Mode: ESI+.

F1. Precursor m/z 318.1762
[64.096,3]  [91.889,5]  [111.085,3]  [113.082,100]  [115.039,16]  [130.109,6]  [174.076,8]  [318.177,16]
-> Low-mass fragments fit 115.039 C5H7O3+, 113.082 C4H9N4+. No confident formula. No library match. Retention 2.4 min.

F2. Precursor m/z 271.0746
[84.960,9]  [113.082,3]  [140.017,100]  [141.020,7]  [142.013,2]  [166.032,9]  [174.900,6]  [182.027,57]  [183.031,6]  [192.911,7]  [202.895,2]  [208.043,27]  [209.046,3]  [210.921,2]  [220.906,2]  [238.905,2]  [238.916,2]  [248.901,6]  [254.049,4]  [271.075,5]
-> Ion C11H15N2O4S+, likely [M+H]+ of C11H14N2O4S; structure open. This spectrum alone may not be enough to confirm it. Retention 0.5 min.

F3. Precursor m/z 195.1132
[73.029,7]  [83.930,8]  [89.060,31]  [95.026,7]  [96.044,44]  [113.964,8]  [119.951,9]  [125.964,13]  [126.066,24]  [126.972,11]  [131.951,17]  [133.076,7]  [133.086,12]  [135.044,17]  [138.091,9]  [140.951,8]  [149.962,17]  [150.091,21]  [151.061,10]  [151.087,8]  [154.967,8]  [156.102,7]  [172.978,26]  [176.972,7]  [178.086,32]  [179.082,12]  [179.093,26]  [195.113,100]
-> Mass differences fit NH3 to 178.086, CH3NO to 150.091. Best ion formula, uncertain: C10H15N2O2+. A better scan would help confirm this. Retention 0.5 min.

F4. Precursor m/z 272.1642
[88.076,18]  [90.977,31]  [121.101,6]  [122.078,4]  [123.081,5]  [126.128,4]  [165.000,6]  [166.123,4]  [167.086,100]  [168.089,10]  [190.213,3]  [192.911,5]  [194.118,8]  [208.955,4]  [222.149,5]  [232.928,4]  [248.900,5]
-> Assigned ions: 194.118 C11H16NO2+, 167.086 C13H11+, 121.101 C9H13+, 88.076 C4H10NO+. Likely Diphenhydramine-N-oxide, C[N+](C)([O-])CCOC(c1ccccc1)c1ccccc1 (C17H21NO2, [M+H]+). Likely class: Benzene and substituted derivatives. Retention 3.5 min.
Ranked candidates for C17H21NO2 [M+H]+: 0.86 Diphenhydramine-N-oxide, C[N+](C)([O-])CCOC(c1ccccc1)c1ccccc1 | 0.14 not listed

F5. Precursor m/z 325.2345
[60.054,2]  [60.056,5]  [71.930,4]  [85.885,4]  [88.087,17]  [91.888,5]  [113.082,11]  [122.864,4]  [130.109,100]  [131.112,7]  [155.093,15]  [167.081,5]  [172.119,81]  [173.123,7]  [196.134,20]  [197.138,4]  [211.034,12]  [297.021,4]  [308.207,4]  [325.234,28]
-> Low-mass fragments fit 172.119 C6H14N5O+, 155.093 C6H11N4O+, 113.082 C4H9N4+, 88.087 C3H10N3+. Formula candidates: C15H29N6O2+, score 0.75. The first would be C15H28N6O2 as [M+H]+. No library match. Retention 2.7 min.

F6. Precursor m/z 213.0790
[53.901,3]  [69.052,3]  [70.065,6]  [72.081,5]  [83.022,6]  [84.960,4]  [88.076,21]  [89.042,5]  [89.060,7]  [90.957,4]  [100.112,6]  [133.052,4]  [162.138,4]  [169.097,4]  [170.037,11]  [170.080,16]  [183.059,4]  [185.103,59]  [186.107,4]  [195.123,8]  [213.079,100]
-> Low-mass fragments fit 89.060 C4H9O2+, 72.081 C4H10N+, 70.065 C4H8N+. No confident formula. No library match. Retention 0.6 min.

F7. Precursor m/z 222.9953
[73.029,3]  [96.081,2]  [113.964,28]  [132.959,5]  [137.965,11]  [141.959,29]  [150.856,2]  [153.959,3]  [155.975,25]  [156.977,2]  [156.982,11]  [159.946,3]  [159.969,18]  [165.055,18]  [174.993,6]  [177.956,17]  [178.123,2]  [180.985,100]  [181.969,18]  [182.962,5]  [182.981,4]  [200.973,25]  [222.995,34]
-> Mass differences fit C2H2O to 180.985. [M+H]+ of C4H6N4O3S2; best candidate, uncertain: acetazolamide, CC(=O)Nc1nnc(S(N)(=O)=O)s1. Likely class: Azoles. Retention 1.0 min.
Ranked candidates for C4H6N4O3S2 [M+H]+: 0.70 acetazolamide, CC(=O)Nc1nnc(S(N)(=O)=O)s1 | 0.30 not listed

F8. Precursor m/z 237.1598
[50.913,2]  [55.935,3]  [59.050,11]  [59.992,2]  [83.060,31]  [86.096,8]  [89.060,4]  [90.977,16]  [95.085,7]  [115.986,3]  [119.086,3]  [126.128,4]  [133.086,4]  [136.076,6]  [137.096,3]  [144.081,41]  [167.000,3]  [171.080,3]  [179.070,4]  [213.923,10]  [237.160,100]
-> Fragment formulas: 144.081 C10H10N+, 136.076 C8H10NO+, 95.085 C7H11+, 86.096 C5H12N+, 83.060 C4H7N2+, 59.050 C3H7O+. Best ion formula, uncertain: C13H21N2O2+. Retention 2.5 min.

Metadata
Sample origin: Homo sapiens
MS platform: Q Exactive
Method: positive mode, Q Exactive
Material: stool
Clinical group: schizophrenia
Dataset: Schizophrenia and aging study
